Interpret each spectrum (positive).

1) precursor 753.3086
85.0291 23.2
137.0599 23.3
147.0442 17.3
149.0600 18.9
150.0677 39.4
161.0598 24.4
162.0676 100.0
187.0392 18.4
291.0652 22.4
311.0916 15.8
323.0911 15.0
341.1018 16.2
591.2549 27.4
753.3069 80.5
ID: Tentative formulas, best first: C35H49N2O16+ (97% of fragment height). Mass differences fit C6H10O5 to 591.2549. By mass alone: 85.0291 C4H5O2+. Collision energy 27.5.

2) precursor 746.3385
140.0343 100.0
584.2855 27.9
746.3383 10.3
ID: Tentative formulas, best first: C38H52NO14+ (100% of fragment height). Mass differences fit C6H10O5 to 584.2855. By mass alone: 140.0343 C6H6NO3+. Collision energy 27.5.

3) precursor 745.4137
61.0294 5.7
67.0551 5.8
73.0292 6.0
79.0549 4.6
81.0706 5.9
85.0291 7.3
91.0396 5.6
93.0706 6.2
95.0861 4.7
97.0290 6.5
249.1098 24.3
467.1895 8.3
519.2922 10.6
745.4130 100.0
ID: Ion C39H62NaO12+, likely [M+Na]+ of C39H62O12; structure open. Confidence 0.78. Collision energy 27.5.
Peaks:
  61.0294 C2H5O2+
  67.0551 C5H7+
  73.0292 C3H5O2+
  79.0549 C6H7+
  81.0706 C6H9+
  85.0291 C4H5O2+
  91.0396 C3H7O3+
  93.0706 C7H9+
  95.0861 C7H11+
  97.0290 C5H5O2+
  249.1098 C12H18NaO4+
  467.1895 C21H32NaO10+
  519.2922 C27H44NaO8+
  745.4130 C39H62NaO12+ precursor

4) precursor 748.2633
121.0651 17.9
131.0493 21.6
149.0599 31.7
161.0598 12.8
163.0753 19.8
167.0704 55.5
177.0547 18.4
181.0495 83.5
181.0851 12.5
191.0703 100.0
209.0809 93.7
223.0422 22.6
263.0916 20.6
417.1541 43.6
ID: Tentative formulas, best first: C36H46NO14S+ (96% of fragment height). If C36H46NO14S+: peaks explained: 263.0916 C14H15O5+, 223.0422 C11H11O3S+, 209.0809 C11H13O4+, 191.0703 C11H11O3+, 181.0495 C9H9O4+, 177.0547 C10H9O3+, 167.0704 C9H11O3+, 163.0753 C10H11O2+, 161.0598 C10H9O2+, 149.0599 C9H9O2+, 131.0493 C9H7O+, 121.0651 C8H9O+. Collision energy 27.5.

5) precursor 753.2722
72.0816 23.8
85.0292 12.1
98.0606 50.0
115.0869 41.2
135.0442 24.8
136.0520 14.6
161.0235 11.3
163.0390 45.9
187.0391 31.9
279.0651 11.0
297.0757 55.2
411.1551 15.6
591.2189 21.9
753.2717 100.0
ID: Tentative composition C34H45N2O17+. Confidence 0.58. Collision energy 27.5.
Structure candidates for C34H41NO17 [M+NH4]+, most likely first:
  Epilucumin 4''-p(beta-primeverosyloxy)-(E)cinnamate, N#CC(OC1OC(COC2OCC(OC(=O)C=Cc3ccc(OC4OC(CO)C(O)C(O)C4O)cc3)C(O)C2O)C(O)C(O)C1O)c1ccccc1 0.19
  other 0.81
Peaks:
  72.0816 C4H10N+
  85.0292 C4H5O2+
  98.0606 C5H8NO+
  115.0869 C5H11N2O+
  135.0442 C8H7O2+
  136.0520 C8H8O2+•
  161.0235 C9H5O3+
  163.0390 C9H7O3+
  187.0391 C11H7O3+
  279.0651 C17H11O4+
  297.0757 C17H13O5+
  411.1551 C22H23N2O6+
  591.2189 C28H35N2O12+
  753.2717 C34H45N2O17+ precursor

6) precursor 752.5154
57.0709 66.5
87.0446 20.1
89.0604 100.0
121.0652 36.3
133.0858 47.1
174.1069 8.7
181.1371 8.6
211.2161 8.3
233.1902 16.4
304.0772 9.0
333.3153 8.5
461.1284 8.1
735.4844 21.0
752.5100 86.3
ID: By mass alone: 133.0858 C6H13O3+, 121.0652 C8H9O+, 89.0604 C4H9O2+, 87.0446 C4H7O2+. Collision energy 27.5.

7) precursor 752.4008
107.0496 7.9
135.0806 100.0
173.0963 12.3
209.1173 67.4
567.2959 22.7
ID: Ion C42H58NO11+, likely [M+NH4]+ of C42H54O11; structure open. Class: Benzene and substituted derivatives. Confidence 0.88. Collision energy 27.5.
Structure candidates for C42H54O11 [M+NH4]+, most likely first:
  CC(C)(c1ccc(OCC(O)CO)cc1)c1ccc(OCC(O)COCC(O)COc2ccc(C(C)(C)c3ccc(OCC(O)CO)cc3)cc2)cc1 (in silico) 0.15
  CC(C)(c1ccc(OCC(O)CO)cc1)c1ccc(OCC(O)COC(CO)COc2ccc(C(C)(C)c3ccc(OCC(O)CO)cc3)cc2)cc1 0.07
  other 0.78
Peaks:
  107.0496 C7H7O+
  135.0806 C9H11O+
  173.0963 C12H13O+
  209.1173 C12H17O3+
  567.2959 C33H43O8+

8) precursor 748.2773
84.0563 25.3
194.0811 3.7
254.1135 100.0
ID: Tentative formulas, best first: C31H46N3O18+ (100% of fragment height). Collision energy 27.5.

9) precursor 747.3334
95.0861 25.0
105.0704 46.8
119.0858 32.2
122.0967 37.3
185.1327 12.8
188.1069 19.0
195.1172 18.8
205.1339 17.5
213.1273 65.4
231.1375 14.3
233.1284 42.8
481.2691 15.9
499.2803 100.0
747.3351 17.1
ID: Tentative formulas, best first: C37H51N2O14+ (87% of fragment height). By mass alone: 122.0967 C8H12N+, 119.0858 C9H11+, 105.0704 C8H9+, 95.0861 C7H11+. Collision energy 27.5.

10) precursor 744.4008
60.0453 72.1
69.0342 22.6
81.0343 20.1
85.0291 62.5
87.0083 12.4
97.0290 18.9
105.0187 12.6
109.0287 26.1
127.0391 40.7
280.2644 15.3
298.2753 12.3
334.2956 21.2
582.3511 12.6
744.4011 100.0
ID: Tentative composition C33H62NO17+. Confidence 0.56. Collision energy 27.5.
Peaks:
  69.0342 C4H5O+
  81.0343 C5H5O+
  85.0291 C4H5O2+
  87.0083 C3H3O3+
  97.0290 C5H5O2+
  105.0187 C3H5O4+
  109.0287 C6H5O2+
  127.0391 C6H7O3+
  280.2644 C18H34NO+
  298.2753 C18H36NO2+
  334.2956 C18H40NO4+
  582.3511 C27H52NO12+
  744.4011 C33H62NO17+ precursor

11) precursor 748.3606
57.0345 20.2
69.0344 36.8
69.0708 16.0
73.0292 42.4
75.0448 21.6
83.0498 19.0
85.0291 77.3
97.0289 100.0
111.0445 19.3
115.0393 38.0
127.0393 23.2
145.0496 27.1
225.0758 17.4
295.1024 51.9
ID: By mass alone: 127.0393 C6H7O3+, 115.0393 C5H7O3+, 111.0445 C6H7O2+, 97.0289 C5H5O2+, 85.0291 C4H5O2+, 83.0498 C5H7O+. Collision energy 27.5.

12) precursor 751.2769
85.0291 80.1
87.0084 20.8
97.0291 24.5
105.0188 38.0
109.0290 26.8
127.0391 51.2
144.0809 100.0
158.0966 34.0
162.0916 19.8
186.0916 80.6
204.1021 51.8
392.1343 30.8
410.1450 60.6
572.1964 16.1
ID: Tentative formulas, best first: C31H47N2O19+ (97% of fragment height); C44H39N4O8+ (97% of fragment height). If right, neutral C31H43NO19, [M+NH4]+. If C31H47N2O19+: fragment formulas: 410.1450 C19H24NO9+, 392.1343 C19H22NO8+, 204.1021 C12H14NO2+, 186.0916 C12H12NO+, 162.0916 C10H12NO+, 158.0966 C11H12N+, 144.0809 C10H10N+, 127.0391 C6H7O3+, 109.0290 C6H5O2+, 105.0188 C3H5O4+, 97.0291 C5H5O2+, 87.0084 C3H3O3+, 85.0291 C4H5O2+. Collision energy 27.5.

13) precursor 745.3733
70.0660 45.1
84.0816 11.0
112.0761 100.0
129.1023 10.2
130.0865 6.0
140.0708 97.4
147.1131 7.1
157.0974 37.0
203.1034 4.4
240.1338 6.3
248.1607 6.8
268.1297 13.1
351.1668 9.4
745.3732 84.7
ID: By mass alone: 157.0974 C7H13N2O2+, 147.1131 C6H15N2O2+, 140.0708 C7H10NO2+, 130.0865 C6H12NO2+, 129.1023 C6H13N2O+, 112.0761 C6H10NO+. Collision energy 27.5.

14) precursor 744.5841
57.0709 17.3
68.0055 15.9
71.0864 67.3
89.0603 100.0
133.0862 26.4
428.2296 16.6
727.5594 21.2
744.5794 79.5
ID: Mass differences fit NH3 to 727.5594. By mass alone: 133.0862 C6H13O3+, 89.0603 C4H9O2+. Collision energy 27.5.

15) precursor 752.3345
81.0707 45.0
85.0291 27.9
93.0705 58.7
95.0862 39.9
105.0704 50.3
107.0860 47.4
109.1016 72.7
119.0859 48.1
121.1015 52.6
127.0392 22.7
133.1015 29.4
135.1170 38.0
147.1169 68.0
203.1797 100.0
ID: Ion C33H54NO18+, likely [M+NH4]+ of C33H50O18; structure open. Confidence 0.87. Collision energy 27.5.
Peaks:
  81.0707 C6H9+
  85.0291 C4H5O2+
  93.0705 C7H9+
  95.0862 C7H11+
  105.0704 C8H9+
  107.0860 C8H11+
  109.1016 C8H13+
  119.0859 C9H11+
  121.1015 C9H13+
  127.0392 C6H7O3+
  133.1015 C10H13+
  135.1170 C10H15+
  147.1169 C11H15+
  203.1797 C15H23+

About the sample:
Species named by the depositors: Selaginella moellendorffii
Acquired on: Q Exactive
Data set: Reference metabolome of Selaginella moellendorffii, several tissues, redundant spectra removed
